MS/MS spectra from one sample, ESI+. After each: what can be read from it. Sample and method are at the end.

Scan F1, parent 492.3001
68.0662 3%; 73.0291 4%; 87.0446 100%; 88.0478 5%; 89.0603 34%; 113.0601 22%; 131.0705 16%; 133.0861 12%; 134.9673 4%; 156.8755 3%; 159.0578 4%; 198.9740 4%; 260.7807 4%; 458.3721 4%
Tentatively OCCOCCOCCOCCOCCOOCCOCCOCCOCCOCCO or a related isomer (C20H42O12, [M+NH4]+). Class: Organooxygen compounds. Elutes at 2.5 min.
Ranked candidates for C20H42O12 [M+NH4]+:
  OCCOCCOCCOCCOCCOOCCOCCOCCOCCOCCO, p=0.19
  other, p=0.81
Fragment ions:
  73.0291 C3H5O2+
  87.0446 C4H7O2+
  89.0603 C4H9O2+
  113.0601 C6H9O2+
  131.0705 C6H11O3+
  133.0861 C6H13O3+

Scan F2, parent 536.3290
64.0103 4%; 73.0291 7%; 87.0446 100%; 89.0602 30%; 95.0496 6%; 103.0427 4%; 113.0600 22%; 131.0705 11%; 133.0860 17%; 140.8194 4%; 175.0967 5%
Likely formula C22H46O13 ([M+NH4]+, ion C22H50NO13+). Elutes at 2.6 min.
Fragment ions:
  73.0291 C3H5O2+
  87.0446 C4H7O2+
  89.0602 C4H9O2+
  95.0496 C6H7O+
  113.0600 C6H9O2+
  131.0705 C6H11O3+
  133.0860 C6H13O3+
  175.0967 C8H15O4+

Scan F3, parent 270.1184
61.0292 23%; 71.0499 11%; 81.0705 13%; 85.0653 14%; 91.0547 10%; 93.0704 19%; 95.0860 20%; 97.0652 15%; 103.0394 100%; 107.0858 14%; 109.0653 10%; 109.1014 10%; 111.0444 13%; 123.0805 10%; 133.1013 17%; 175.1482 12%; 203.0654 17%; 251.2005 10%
Ion formula probably C9H20NO8+. The call may need more than this one scan. Elutes at 2.7 min.
Fragment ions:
  61.0292 C2H5O2+
  71.0499 C4H7O+
  81.0705 C6H9+
  85.0653 C5H9O+
  91.0547 C7H7+
  93.0704 C7H9+
  95.0860 C7H11+
  97.0652 C6H9O+
  103.0394 C4H7O3+
  107.0858 C8H11+
  109.0653 C7H9O+
  109.1014 C8H13+
  111.0444 C6H7O2+
  123.0805 C8H11O+

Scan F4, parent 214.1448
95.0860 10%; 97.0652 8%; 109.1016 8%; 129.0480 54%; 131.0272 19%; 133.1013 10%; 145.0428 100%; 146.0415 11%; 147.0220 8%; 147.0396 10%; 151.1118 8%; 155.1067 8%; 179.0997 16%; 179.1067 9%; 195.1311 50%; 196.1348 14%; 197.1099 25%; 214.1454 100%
By mass alone: 155.1067 C9H15O2+, 151.1118 C10H15O+, 109.1016 C8H13+, 97.0652 C6H9O+, 95.0860 C7H11+. Formula: undetermined. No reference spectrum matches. Elutes at 2.8 min.

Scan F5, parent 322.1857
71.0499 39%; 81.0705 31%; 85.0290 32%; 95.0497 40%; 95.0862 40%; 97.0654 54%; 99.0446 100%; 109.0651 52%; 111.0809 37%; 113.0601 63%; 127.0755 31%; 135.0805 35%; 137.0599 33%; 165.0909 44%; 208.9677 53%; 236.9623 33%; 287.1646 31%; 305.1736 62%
Ion formula probably C14H28NO7+. The call may need more than this one scan. Elutes at 2.9 min.
Fragment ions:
  71.0499 C4H7O+
  81.0705 C6H9+
  85.0290 C4H5O2+
  95.0497 C6H7O+
  95.0862 C7H11+
  97.0654 C6H9O+
  99.0446 C5H7O2+
  109.0651 C7H9O+
  111.0809 C7H11O+
  113.0601 C6H9O2+
  127.0755 C7H11O2+
  135.0805 C9H11O+
  137.0599 C8H9O2+
  165.0909 C10H13O2+

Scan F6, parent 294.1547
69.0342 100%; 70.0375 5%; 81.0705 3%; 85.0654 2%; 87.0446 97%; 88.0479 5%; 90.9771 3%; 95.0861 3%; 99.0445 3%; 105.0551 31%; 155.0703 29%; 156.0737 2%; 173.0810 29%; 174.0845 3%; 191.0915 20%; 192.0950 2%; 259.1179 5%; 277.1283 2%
Tentatively 3R-[3R-(3R-Hydroxybutyryloxy)-butyryloxy)buteric acid, CC(O)CC(=O)OC(C)CC(=O)OC(C)CC(=O)O (C12H20O7, [M+NH4]+). Elutes at 2.9 min.
Ranked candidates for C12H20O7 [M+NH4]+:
  3R-[3R-(3R-Hydroxybutyryloxy)-butyryloxy)buteric acid, CC(O)CC(=O)OC(C)CC(=O)OC(C)CC(=O)O, p=0.70
  2-[3-(4-hydroxybutanoyloxy)butanoyloxy]butanoic acid, CCC(OC(=O)CC(C)OC(=O)CCCO)C(=O)O, p=0.04
  other, p=0.26
Fragment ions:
  69.0342 C4H5O+
  87.0446 C4H7O2+
  105.0551 C4H9O3+
  155.0703 C8H11O3+
  173.0810 C8H13O4+
  191.0915 C8H15O5+
  259.1179 C12H19O6+

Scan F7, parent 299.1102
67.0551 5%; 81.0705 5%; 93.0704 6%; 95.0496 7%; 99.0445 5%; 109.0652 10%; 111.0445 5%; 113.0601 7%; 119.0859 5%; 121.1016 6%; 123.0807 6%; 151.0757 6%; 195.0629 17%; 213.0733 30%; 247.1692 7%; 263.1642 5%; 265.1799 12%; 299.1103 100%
Ion formula probably C12H20NaO7+. Elutes at 2.9 min.
Fragment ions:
  67.0551 C5H7+
  81.0705 C6H9+
  93.0704 C7H9+
  95.0496 C6H7O+
  99.0445 C5H7O2+
  109.0652 C7H9O+
  111.0445 C6H7O2+
  113.0601 C6H9O2+
  119.0859 C9H11+
  121.1016 C9H13+
  123.0807 C8H11O+
  151.0757 C9H11O2+
  195.0629 C8H12NaO4+
  213.0733 C8H14NaO5+
  299.1103 C12H20NaO7+ precursor

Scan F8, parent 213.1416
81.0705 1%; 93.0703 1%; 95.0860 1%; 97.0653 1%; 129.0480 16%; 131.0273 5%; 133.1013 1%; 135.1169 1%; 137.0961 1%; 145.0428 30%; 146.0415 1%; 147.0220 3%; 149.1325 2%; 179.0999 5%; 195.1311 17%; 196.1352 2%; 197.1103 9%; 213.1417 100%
Mass differences fit H2O to 195.1311. By mass alone: 149.1325 C11H17+. Formula: undetermined. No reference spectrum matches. Elutes at 3.0 min.

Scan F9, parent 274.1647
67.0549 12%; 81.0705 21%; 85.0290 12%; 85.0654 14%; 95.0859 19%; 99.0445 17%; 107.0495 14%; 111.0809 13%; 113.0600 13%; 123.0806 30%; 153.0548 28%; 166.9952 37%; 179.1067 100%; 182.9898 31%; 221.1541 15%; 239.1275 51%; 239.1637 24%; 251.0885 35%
Ion formula probably C13H24NO5+. Elutes at 3.0 min.
Fragment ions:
  67.0549 C5H7+
  81.0705 C6H9+
  85.0290 C4H5O2+
  85.0654 C5H9O+
  95.0859 C7H11+
  99.0445 C5H7O2+
  107.0495 C7H7O+
  111.0809 C7H11O+
  113.0600 C6H9O2+
  123.0806 C8H11O+
  179.1067 C11H15O2+

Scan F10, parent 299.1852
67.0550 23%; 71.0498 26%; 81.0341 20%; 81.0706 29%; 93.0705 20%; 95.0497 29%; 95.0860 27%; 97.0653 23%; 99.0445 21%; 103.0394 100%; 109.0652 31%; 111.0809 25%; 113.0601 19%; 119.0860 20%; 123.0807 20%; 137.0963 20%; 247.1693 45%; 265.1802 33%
Ion formula probably C16H27O5+. Elutes at 3.1 min.
Fragment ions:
  67.0550 C5H7+
  71.0498 C4H7O+
  81.0341 C5H5O+
  81.0706 C6H9+
  93.0705 C7H9+
  95.0497 C6H7O+
  95.0860 C7H11+
  97.0653 C6H9O+
  99.0445 C5H7O2+
  103.0394 C4H7O3+
  109.0652 C7H9O+
  111.0809 C7H11O+
  113.0601 C6H9O2+
  119.0860 C9H11+
  123.0807 C8H11O+
  137.0963 C9H13O+

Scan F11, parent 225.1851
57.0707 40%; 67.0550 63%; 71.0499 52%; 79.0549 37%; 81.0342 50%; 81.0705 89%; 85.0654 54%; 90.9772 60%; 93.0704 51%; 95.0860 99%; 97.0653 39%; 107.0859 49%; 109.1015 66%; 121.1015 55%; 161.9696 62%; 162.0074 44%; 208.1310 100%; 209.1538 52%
Ion formula C14H25O2+; adduct and structure open. Elutes at 3.1 min.
Fragment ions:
  57.0707 C4H9+
  67.0550 C5H7+
  71.0499 C4H7O+
  79.0549 C6H7+
  81.0342 C5H5O+
  81.0705 C6H9+
  85.0654 C5H9O+
  93.0704 C7H9+
  95.0860 C7H11+
  97.0653 C6H9O+
  107.0859 C8H11+
  109.1015 C8H13+
  121.1015 C9H13+
  209.1538 C13H21O2+

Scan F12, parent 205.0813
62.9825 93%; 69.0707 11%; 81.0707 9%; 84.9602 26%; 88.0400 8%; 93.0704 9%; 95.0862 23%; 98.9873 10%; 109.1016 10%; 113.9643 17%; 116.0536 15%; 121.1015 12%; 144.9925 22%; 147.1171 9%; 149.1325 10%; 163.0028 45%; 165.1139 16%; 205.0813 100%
By mass alone: 93.0704 C7H9+, 88.0400 C3H6NO2+. Formula: undetermined. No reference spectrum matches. Elutes at 3.1 min.

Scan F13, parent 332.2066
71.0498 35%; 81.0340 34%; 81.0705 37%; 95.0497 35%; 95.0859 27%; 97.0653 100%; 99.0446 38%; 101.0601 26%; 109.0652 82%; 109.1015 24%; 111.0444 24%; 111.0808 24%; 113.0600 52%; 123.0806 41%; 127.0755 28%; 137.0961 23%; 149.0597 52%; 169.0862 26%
Likely formula C16H26O6 ([M+NH4]+, ion C16H30NO6+). Elutes at 3.2 min.
Fragment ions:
  71.0498 C4H7O+
  81.0340 C5H5O+
  81.0705 C6H9+
  95.0497 C6H7O+
  95.0859 C7H11+
  97.0653 C6H9O+
  99.0446 C5H7O2+
  101.0601 C5H9O2+
  109.0652 C7H9O+
  109.1015 C8H13+
  111.0444 C6H7O2+
  111.0808 C7H11O+
  113.0600 C6H9O2+
  123.0806 C8H11O+
  127.0755 C7H11O2+
  137.0961 C9H13O+
  149.0597 C9H9O2+
  169.0862 C9H13O3+

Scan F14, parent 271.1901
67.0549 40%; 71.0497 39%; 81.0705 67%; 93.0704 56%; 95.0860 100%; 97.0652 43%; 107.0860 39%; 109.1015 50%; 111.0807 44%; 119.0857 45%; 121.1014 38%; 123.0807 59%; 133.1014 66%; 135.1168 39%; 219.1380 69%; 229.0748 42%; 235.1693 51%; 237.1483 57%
Likely formula C15H26O4 ([M+H]+, ion C15H27O4+). Elutes at 3.2 min.
Fragment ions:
  67.0549 C5H7+
  71.0497 C4H7O+
  81.0705 C6H9+
  93.0704 C7H9+
  95.0860 C7H11+
  97.0652 C6H9O+
  107.0860 C8H11+
  109.1015 C8H13+
  111.0807 C7H11O+
  119.0857 C9H11+
  121.1014 C9H13+
  123.0807 C8H11O+
  133.1014 C10H13+
  135.1168 C10H15+
  219.1380 C14H19O2+
  235.1693 C15H23O2+

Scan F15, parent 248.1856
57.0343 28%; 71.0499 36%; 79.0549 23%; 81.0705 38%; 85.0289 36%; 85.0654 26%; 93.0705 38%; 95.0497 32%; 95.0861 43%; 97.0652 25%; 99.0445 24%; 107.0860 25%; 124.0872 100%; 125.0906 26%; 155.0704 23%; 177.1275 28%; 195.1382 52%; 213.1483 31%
Likely formula C12H22O4 ([M+NH4]+, ion C12H26NO4+). Elutes at 3.3 min.
Fragment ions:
  57.0343 C3H5O+
  71.0499 C4H7O+
  79.0549 C6H7+
  81.0705 C6H9+
  85.0289 C4H5O2+
  85.0654 C5H9O+
  93.0705 C7H9+
  95.0497 C6H7O+
  95.0861 C7H11+
  97.0652 C6H9O+
  99.0445 C5H7O2+
  107.0860 C8H11+
  177.1275 C12H17O+
  195.1382 C12H19O2+
  213.1483 C12H21O3+

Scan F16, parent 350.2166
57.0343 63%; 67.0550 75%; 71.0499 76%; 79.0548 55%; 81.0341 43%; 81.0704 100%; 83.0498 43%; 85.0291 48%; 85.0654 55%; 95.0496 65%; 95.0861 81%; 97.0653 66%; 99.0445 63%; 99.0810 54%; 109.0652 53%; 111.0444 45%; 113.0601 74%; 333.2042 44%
By mass alone: 113.0601 C6H9O2+, 111.0444 C6H7O2+, 109.0652 C7H9O+, 99.0810 C6H11O+, 99.0445 C5H7O2+, 97.0653 C6H9O+, 95.0861 C7H11+, 95.0496 C6H7O+, 85.0654 C5H9O+, 85.0291 C4H5O2+, 83.0498 C5H7O+, 81.0704 C6H9+, 81.0341 C5H5O+, 79.0548 C6H7+. Formula: undetermined. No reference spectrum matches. Elutes at 3.3 min.

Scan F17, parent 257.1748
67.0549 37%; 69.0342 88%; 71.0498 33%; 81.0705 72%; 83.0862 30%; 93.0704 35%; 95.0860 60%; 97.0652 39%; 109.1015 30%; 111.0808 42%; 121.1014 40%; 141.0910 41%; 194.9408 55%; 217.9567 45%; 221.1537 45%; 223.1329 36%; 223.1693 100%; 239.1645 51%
Ion formula C14H25O4+; adduct and structure open. Elutes at 3.4 min.
Fragment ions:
  67.0549 C5H7+
  69.0342 C4H5O+
  71.0498 C4H7O+
  81.0705 C6H9+
  83.0862 C6H11+
  93.0704 C7H9+
  95.0860 C7H11+
  97.0652 C6H9O+
  109.1015 C8H13+
  111.0808 C7H11O+
  121.1014 C9H13+
  141.0910 C8H13O2+
  221.1537 C14H21O2+
  223.1329 C13H19O3+
  239.1645 C14H23O3+

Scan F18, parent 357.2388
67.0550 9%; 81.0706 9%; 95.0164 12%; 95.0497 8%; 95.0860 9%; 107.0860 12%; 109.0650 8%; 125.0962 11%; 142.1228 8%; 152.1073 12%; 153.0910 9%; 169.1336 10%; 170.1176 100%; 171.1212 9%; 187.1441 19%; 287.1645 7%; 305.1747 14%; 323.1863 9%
Ion formula probably C18H33N2O5+. Elutes at 3.5 min.
Fragment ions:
  67.0550 C5H7+
  81.0706 C6H9+
  95.0497 C6H7O+
  95.0860 C7H11+
  107.0860 C8H11+
  109.0650 C7H9O+
  125.0962 C8H13O+
  142.1228 C8H16NO+
  152.1073 C9H14NO+
  153.0910 C9H13O2+
  169.1336 C9H17N2O+
  170.1176 C9H16NO2+
  187.1441 C9H19N2O2+

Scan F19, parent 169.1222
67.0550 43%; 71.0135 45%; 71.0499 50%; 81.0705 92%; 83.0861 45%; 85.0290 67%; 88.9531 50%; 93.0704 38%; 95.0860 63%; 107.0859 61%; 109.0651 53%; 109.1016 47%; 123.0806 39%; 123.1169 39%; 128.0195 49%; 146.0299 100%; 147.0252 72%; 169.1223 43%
Ion formula C10H17O2+; adduct and structure open. Elutes at 3.5 min.
Fragment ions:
  67.0550 C5H7+
  71.0135 C3H3O2+
  71.0499 C4H7O+
  81.0705 C6H9+
  83.0861 C6H11+
  85.0290 C4H5O2+
  93.0704 C7H9+
  95.0860 C7H11+
  107.0859 C8H11+
  109.0651 C7H9O+
  109.1016 C8H13+
  123.0806 C8H11O+
  123.1169 C9H15+
  169.1223 C10H17O2+ precursor

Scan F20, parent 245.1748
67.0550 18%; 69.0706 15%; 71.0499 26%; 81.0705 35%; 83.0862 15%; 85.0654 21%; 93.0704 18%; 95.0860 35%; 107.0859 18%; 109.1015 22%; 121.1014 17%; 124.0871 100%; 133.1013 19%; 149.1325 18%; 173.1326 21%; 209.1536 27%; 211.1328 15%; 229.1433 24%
Likely formula C13H24O4 ([M+H]+, ion C13H25O4+). Elutes at 3.6 min.
Ranked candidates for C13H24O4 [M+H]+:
  Brassylic acid, O=C(O)CCCCCCCCCCCC(=O)O, p=0.16
  other, p=0.84
Fragment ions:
  67.0550 C5H7+
  69.0706 C5H9+
  71.0499 C4H7O+
  81.0705 C6H9+
  83.0862 C6H11+
  85.0654 C5H9O+
  93.0704 C7H9+
  95.0860 C7H11+
  107.0859 C8H11+
  109.1015 C8H13+
  121.1014 C9H13+
  133.1013 C10H13+
  149.1325 C11H17+
  173.1326 C13H17+
  209.1536 C13H21O2+
  211.1328 C12H19O3+
  229.1433 C12H21O4+

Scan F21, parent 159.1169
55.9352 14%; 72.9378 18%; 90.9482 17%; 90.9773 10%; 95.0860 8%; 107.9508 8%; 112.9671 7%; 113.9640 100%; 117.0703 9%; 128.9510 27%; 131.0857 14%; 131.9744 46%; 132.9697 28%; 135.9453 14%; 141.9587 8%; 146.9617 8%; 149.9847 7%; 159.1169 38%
Ion formula C12H15+; adduct and structure open. Possibly formed in the source. Much of the strong signal is not assigned to this ion. Elutes at 3.6 min.

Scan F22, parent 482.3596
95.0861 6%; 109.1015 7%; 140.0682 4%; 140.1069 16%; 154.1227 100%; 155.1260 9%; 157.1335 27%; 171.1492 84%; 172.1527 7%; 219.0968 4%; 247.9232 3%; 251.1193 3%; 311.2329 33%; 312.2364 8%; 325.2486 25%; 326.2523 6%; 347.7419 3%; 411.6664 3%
By mass alone: 154.1227 C9H16NO+, 109.1015 C8H13+, 95.0861 C7H11+. Formula: undetermined. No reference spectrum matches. Elutes at 3.7 min.

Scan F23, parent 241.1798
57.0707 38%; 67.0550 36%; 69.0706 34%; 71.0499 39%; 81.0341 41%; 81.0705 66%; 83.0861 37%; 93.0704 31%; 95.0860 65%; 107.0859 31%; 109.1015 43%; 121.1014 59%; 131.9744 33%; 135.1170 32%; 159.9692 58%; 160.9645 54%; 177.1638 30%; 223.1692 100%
Likely formula C14H24O3 ([M+H]+, ion C14H25O3+). Elutes at 3.7 min.
Fragment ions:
  57.0707 C4H9+
  67.0550 C5H7+
  69.0706 C5H9+
  71.0499 C4H7O+
  81.0341 C5H5O+
  81.0705 C6H9+
  83.0861 C6H11+
  93.0704 C7H9+
  95.0860 C7H11+
  107.0859 C8H11+
  109.1015 C8H13+
  121.1014 C9H13+
  135.1170 C10H15+
  177.1638 C13H21+
  223.1692 C14H23O2+

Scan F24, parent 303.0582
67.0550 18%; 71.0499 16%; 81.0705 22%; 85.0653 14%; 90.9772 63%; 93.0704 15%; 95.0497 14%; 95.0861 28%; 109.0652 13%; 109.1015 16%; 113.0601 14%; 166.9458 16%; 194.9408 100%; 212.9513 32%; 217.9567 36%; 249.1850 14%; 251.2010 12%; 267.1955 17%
Likely inorganic or metal-containing ion. A better scan would help confirm this. Elutes at 3.7 min.

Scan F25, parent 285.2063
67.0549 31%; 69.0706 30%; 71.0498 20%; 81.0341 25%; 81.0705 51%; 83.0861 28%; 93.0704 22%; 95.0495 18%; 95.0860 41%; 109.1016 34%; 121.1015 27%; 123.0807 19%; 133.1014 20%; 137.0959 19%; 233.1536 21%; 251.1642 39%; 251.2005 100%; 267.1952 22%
Ion formula C16H29O4+; adduct and structure open. Elutes at 3.8 min.
Fragment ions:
  67.0549 C5H7+
  69.0706 C5H9+
  71.0498 C4H7O+
  81.0341 C5H5O+
  81.0705 C6H9+
  83.0861 C6H11+
  93.0704 C7H9+
  95.0495 C6H7O+
  95.0860 C7H11+
  109.1016 C8H13+
  121.1015 C9H13+
  123.0807 C8H11O+
  133.1014 C10H13+
  137.0959 C9H13O+
  233.1536 C15H21O2+
  251.1642 C15H23O3+

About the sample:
Acquired on: Q Exactive
Study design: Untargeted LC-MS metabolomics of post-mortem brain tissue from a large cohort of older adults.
Sample: run type: blank
Study: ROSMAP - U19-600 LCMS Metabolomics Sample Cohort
Tags: brain
